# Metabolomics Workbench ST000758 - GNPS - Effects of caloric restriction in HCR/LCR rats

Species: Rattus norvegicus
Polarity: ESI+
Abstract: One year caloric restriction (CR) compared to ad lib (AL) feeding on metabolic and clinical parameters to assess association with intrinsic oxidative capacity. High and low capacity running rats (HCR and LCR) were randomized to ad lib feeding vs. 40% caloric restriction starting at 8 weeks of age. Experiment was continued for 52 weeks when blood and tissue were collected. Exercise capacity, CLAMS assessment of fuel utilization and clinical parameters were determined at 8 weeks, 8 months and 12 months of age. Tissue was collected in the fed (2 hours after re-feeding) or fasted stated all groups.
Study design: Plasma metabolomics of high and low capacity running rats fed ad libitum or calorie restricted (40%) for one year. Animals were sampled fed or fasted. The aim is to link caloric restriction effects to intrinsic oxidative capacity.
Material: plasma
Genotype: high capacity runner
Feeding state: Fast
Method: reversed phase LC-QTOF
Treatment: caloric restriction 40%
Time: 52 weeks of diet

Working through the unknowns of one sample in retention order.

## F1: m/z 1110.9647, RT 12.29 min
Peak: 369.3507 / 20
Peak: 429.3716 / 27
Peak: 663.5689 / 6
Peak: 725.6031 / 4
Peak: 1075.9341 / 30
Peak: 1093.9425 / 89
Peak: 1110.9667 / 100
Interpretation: Precursor loses NH3 to 1093.9425, H2O + NH3 to 1075.9341. No confident formula. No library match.

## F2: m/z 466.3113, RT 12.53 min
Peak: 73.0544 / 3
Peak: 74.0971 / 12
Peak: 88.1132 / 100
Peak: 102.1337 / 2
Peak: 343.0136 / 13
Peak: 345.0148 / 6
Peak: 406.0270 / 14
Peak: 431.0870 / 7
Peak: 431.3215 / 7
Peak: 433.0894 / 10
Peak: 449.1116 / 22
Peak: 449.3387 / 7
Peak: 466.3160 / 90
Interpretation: Fragments with one fitting formula: 88.1132 C5H14N+, 74.0971 C4H12N+. No confident formula. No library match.

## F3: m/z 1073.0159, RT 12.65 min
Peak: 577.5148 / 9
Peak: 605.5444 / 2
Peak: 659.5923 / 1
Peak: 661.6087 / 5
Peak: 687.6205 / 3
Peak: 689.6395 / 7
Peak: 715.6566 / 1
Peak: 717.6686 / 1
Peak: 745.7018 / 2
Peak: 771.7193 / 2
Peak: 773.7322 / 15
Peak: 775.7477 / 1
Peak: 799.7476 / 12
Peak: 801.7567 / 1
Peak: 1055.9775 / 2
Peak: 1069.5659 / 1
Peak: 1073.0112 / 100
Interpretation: No confident formula. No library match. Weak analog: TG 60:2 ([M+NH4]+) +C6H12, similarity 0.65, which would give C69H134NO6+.

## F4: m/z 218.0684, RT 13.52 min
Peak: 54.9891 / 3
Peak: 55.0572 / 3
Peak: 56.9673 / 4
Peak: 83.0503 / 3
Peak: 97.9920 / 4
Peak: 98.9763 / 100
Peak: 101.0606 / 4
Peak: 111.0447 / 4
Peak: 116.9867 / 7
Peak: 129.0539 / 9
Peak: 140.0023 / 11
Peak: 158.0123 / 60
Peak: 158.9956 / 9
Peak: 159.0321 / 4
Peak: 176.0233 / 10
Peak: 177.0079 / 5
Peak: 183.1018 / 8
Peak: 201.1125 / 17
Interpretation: Reads as calcium adduct ion (CaC5H17NO4Na+). Confidence 0.55.

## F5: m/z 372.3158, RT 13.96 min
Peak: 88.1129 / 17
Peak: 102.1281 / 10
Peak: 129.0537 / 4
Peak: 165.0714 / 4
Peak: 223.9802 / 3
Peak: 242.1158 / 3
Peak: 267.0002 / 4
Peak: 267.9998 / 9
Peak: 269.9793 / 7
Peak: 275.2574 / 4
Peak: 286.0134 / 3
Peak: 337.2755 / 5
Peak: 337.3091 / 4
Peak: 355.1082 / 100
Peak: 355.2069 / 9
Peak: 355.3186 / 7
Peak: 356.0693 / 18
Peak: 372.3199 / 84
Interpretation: Fragments with one fitting formula: 102.1281 C6H16N+, 88.1129 C5H14N+. No confident formula. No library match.

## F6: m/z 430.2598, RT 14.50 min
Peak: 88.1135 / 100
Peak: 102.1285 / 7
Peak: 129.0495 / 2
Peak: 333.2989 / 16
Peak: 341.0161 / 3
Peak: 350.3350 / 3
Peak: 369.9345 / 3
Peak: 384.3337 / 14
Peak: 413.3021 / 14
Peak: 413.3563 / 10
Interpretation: Fragments with one fitting formula: 102.1285 C6H16N+, 88.1135 C5H14N+. No confident formula. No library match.

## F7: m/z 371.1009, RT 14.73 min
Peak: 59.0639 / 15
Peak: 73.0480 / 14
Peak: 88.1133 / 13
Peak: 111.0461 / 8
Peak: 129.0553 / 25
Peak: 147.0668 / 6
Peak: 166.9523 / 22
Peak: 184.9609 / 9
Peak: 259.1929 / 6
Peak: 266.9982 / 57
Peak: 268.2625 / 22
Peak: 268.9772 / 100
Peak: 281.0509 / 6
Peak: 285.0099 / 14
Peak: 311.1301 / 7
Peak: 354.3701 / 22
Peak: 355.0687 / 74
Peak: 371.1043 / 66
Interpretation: Reads as siloxane background ion. Confidence 0.95.

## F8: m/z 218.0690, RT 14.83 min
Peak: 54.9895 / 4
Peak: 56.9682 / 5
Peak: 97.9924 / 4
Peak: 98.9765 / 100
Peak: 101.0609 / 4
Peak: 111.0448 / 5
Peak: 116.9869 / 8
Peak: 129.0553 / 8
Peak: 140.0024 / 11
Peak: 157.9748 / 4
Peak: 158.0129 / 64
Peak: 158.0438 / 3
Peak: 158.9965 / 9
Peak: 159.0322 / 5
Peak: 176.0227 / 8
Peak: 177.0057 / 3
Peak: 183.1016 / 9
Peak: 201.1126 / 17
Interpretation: Reads as calcium adduct ion (CaC7H16NO4+). Confidence 0.62.
